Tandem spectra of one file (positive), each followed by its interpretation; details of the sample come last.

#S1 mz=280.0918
55.0549:5[C4H7+] 69.0341:5[C4H5O+] 72.0814:46[C4H10N+] 84.0449:5[C4H6NO+] 84.0813:20[C5H10N+] 85.0288:10[C4H5O2+] 86.0969:33[C5H12N+] 87.0319:7 97.0288:10[C5H5O2+] 102.0917:6[C5H12NO+] 104.1073:88[C5H14NO+] 112.0395:6[C5H6NO2+] 114.0916:17[C6H12NO+] 118.0864:28[C5H12NO2+] 127.0392:7[C6H7O3+] 130.0863:9[C6H12NO2+] 143.0578:4 160.0968:10[C7H14NO3+] 161.0683:5 198.1124:12 216.1229:43 221.0184:100[C5H11NaO6P+ (loss of C3H9N)] 234.1333:8 244.1176:29 262.1281:90 280.0916:81[C8H20NNaO6P+ precursor]
Call: Tentatively Glycero-3-phosphocholine, C[N+](C)(C)CCOP(=O)([O-])OCC(O)CO (C8H20NO6P, [M+Na]+). Confidence 0.61. Retention time: 30 s.
Structure candidates for C8H20NO6P [M+Na]+, most likely first: Glycero-3-phosphocholine, C[N+](C)(C)CCOP(=O)([O-])OCC(O)CO (61%); beta-glycerylphosphocholine, C[N+](C)(C)CCOP(=O)([O-])OC(CO)CO (8%); something else (31%)

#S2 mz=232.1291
55.0550:4[C4H7+] 72.0814:100[C4H10N+] 84.0812:7[C5H10N+] 87.0557:26[C3H7N2O+] 115.0504:18[C4H7N2O2+] 118.0864:58[C5H12NO2+] 129.1023:20[C6H13N2O+] 175.1076:16[C7H15N2O3+ (loss of C2H3NO)]
Call: Tentatively Gly-Gly-Val, CC(C)C(NC(=O)CNC(=O)CN)C(=O)O or a related isomer (C9H17N3O4, [M+H]+). Confidence 0.64. Retention time: 33 s.
Structure candidates for C9H17N3O4 [M+H]+, most likely first: Gly-Gly-Val, CC(C)C(NC(=O)CNC(=O)CN)C(=O)O (64%); 2-[[2-[(2-aminoacetyl)amino]acetyl]amino]pentanoic acid, CCCC(NC(=O)CNC(=O)CN)C(=O)O (5%); something else (31%)

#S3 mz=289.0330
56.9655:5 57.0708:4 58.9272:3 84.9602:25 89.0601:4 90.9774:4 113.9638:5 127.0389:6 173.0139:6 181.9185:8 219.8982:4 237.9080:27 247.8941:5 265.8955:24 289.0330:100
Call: Reads as inorganic or metal-containing ion. Confidence 0.65. Retention time: 46 s.

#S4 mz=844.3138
70.0658:100[C4H8N+] 84.0448:9[C4H6NO+] 88.0397:8[C3H6NO2+] 104.0530:5[C4H10NS+] 127.0868:12[C6H11N2O+] 130.0500:8[C5H8NO3+] 147.0763:10[C5H11N2O3+] 155.0814:22[C7H11N2O2+] 167.0814:5[C8H11N2O2+] 183.0765:9[C8H11N2O3+] 185.0921:5[C8H13N2O3+] 213.0870:28[C9H13N2O4+] 224.1028:9[C10H14N3O3+] 270.1079:17 278.1164:11 298.1012:5 355.1245:7 385.1351:6 406.1722:8 490.1973:6 549.1957:9 567.2043:44
Call: Ion formula probably C33H50N9O15S+. Confidence 0.65. Retention time: 159 s.

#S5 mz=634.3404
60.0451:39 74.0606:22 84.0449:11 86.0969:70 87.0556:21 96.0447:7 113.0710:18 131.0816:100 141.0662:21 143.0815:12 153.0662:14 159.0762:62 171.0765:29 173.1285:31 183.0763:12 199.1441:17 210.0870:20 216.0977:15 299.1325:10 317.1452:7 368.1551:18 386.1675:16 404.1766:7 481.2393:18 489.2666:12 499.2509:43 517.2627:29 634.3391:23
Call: Fragments with one fitting formula: 171.0765 C7H11N2O3+, 159.0762 C6H11N2O3+, 153.0662 C7H9N2O2+, 143.0815 C6H11N2O2+, 141.0662 C6H9N2O2+, 131.0816 C5H11N2O2+, 113.0710 C5H9N2O+, 96.0447 C5H6NO+, 87.0556 C3H7N2O+, 86.0969 C5H12N+, 84.0449 C4H6NO+, 74.0606 C3H8NO+, 60.0451 C2H6NO+. Retention time: 177 s.

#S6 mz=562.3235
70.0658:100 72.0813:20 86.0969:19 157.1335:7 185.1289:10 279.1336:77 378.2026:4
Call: Fragments with one fitting formula: 86.0969 C5H12N+, 72.0813 C4H10N+, 70.0658 C4H8N+. Commonly read as 86.0969 (leucine or isoleucine immonium), 70.0658 (proline immonium), though other structures fit. Retention time: 209 s.

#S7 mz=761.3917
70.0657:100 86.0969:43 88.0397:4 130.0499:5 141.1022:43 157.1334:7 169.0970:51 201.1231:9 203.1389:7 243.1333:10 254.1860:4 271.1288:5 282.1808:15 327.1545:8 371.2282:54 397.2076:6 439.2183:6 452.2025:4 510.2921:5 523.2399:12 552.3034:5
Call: Fragments with one fitting formula: 130.0499 C5H8NO3+, 86.0969 C5H12N+, 70.0657 C4H8N+. Commonly read as 86.0969 (leucine or isoleucine immonium), 70.0657 (proline immonium), though other structures fit. Retention time: 217 s.

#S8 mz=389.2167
69.0704:10[C5H9+] 81.0704:13[C6H9+] 83.0860:8[C6H11+] 93.0702:14[C7H9+] 95.0858:21[C7H11+] 99.0810:11[C6H11O+] 107.0858:30[C8H11+] 109.1011:7[C8H13+] 111.0809:10[C7H11O+] 121.1013:44[C9H13+] 125.0962:9[C8H13O+] 135.1171:10[C10H15+] 137.1325:4[C10H17+] 177.1638:100[C13H21+] 195.1740:18[C13H23O+] 213.1850:26[C13H25O2+] 371.1721:4
Call: C19H33O8+; most likely C19H32O8 as [M+H]+. No structure assigned. Confidence 0.86. Retention time: 221 s.

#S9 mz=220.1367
55.0550:38[C4H7+] 55.9352:13 56.9656:12 59.0566:6 61.0115:22[C2H5S+] 67.0551:7[C5H7+] 70.0194:43 83.0861:13[C6H11+] 84.9601:27 87.0445:11[C4H7O2+] 90.9485:9 97.1014:59[C7H13+] 104.0310:6 107.0854:12[C8H11+] 125.0961:73[C8H13O+ (loss of C2H9NOS)] 128.9509:31 130.1670:6 136.9319:7 137.9233:11 143.1069:10[C8H15O2+ (loss of C2H7NS)] 155.9336:31 164.9672:11 172.9530:10 176.9722:11 177.0608:9 196.9392:40 203.1100:100[C10H19O2S+ (loss of NH3)] 220.1327:37
Call: Ion formula probably C10H22NO2S+. Confidence 0.88. Retention time: 224 s.

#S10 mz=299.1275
55.0549:4[C4H7+] 55.9351:21 57.0704:9[C4H9+] 59.9309:5 67.0548:10[C5H7+] 69.0706:5[C5H9+] 72.9378:5 81.0703:11[C6H9+] 83.0858:6[C6H11+] 90.9484:5 95.0492:6[C6H7O+] 95.0857:5[C7H11+] 105.0699:11[C8H9+] 107.0494:100[C7H7O+] 107.0855:5[C8H11+] 109.1013:6[C8H13+] 133.0650:88[C9H9O+] 145.0647:8[C10H9O+] 223.1342:4 255.8795:5 260.1569:6 263.1064:7[C18H15O2+ (loss of 2 H2O)] 275.8425:11 275.8978:26 281.1168:25[C18H17O3+ (loss of H2O)] 281.2063:5
Call: [M+H]+ of C18H18O4; probably Enterolactone, O=C1OCC(Cc2cccc(O)c2)C1Cc1cccc(O)c1 or a near isomer. Confidence 0.71. Retention time: 245 s.
Structure candidates for C18H18O4 [M+H]+, most likely first: Enterolactone, O=C1OCC(Cc2cccc(O)c2)C1Cc1cccc(O)c1 (24%); 4,4-bis[(3-hydroxyphenyl)methyl]oxolan-2-one, O=C1CC(Cc2cccc(O)c2)(Cc2cccc(O)c2)CO1 (3%); something else (73%)

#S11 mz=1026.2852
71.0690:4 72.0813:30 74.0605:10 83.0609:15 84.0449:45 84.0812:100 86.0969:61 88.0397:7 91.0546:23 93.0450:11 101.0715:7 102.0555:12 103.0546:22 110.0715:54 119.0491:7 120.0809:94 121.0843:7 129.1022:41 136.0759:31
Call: Fragments with one fitting formula: 136.0759 C8H10NO+, 120.0809 C8H10N+, 110.0715 C5H8N3+, 103.0546 C8H7+, 102.0555 C4H8NO2+, 101.0715 C4H9N2O+, 93.0450 C5H5N2+, 91.0546 C7H7+, 88.0397 C3H6NO2+, 86.0969 C5H12N+, 84.0812 C5H10N+, 84.0449 C4H6NO+, 83.0609 C4H7N2+, 74.0605 C3H8NO+, 72.0813 C4H10N+. Commonly read as 136.0759 (tyrosine immonium), 120.0809 (phenylalanine immonium), 110.0715 (histidine immonium), though other structures fit. Retention time: 281 s.

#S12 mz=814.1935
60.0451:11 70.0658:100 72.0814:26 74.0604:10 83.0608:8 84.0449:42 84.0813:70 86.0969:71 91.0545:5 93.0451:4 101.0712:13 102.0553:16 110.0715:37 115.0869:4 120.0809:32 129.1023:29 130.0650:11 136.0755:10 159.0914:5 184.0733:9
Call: Fragments with one fitting formula: 130.0650 C9H8N+, 120.0809 C8H10N+, 110.0715 C5H8N3+, 102.0553 C4H8NO2+, 101.0712 C4H9N2O+, 86.0969 C5H12N+, 84.0813 C5H10N+, 84.0449 C4H6NO+, 83.0608 C4H7N2+, 74.0604 C3H8NO+, 72.0814 C4H10N+, 70.0658 C4H8N+, 60.0451 C2H6NO+. Commonly read as 120.0809 (phenylalanine immonium), 110.0715 (histidine immonium), 84.0813 (lysine or pipecolate immonium), though other structures fit. Retention time: 312 s.

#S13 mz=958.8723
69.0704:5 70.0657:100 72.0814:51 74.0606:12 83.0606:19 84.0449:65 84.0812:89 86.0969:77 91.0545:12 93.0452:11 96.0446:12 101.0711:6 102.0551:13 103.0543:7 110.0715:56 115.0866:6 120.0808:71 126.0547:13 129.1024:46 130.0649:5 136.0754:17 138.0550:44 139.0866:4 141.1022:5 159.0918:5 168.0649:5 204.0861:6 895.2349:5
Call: Fragments with one fitting formula: 130.0649 C9H8N+, 129.1024 C6H13N2O+, 120.0808 C8H10N+, 115.0866 C5H11N2O+, 110.0715 C5H8N3+, 103.0543 C8H7+, 102.0551 C4H8NO2+, 101.0711 C4H9N2O+, 96.0446 C5H6NO+, 93.0452 C5H5N2+, 91.0545 C7H7+, 86.0969 C5H12N+, 84.0812 C5H10N+, 84.0449 C4H6NO+, 83.0606 C4H7N2+, 74.0606 C3H8NO+, 72.0814 C4H10N+, 70.0657 C4H8N+. Commonly read as 120.0808 (phenylalanine immonium), 110.0715 (histidine immonium), 86.0969 (leucine or isoleucine immonium), though other structures fit. Retention time: 315 s.

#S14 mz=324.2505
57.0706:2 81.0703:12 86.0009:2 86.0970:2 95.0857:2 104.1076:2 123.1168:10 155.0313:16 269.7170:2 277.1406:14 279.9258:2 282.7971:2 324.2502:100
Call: Composition C17H35NNaO3+; not identified further. Another ion of the same compound would help confirm this. Retention time: 369 s.

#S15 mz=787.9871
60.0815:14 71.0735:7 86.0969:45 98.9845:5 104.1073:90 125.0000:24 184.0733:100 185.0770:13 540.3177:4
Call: Fragments with one fitting formula: 104.1073 C5H14NO+, 86.0969 C5H12N+, 60.0815 C3H10N+. Commonly read as 104.1073 (choline), though other structures fit. Retention time: 397 s.

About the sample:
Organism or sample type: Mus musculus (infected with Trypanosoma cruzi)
Acquired on: Q Exactive
Health: chronic Chagas disease
Method: polar C18, positive mode, Q Exactive
Treatment: untreated
Latitude and longitude as deposited: 35.19 N, 97.44 W
Extract: methanol (100%)
Material: blood plasma
Dataset: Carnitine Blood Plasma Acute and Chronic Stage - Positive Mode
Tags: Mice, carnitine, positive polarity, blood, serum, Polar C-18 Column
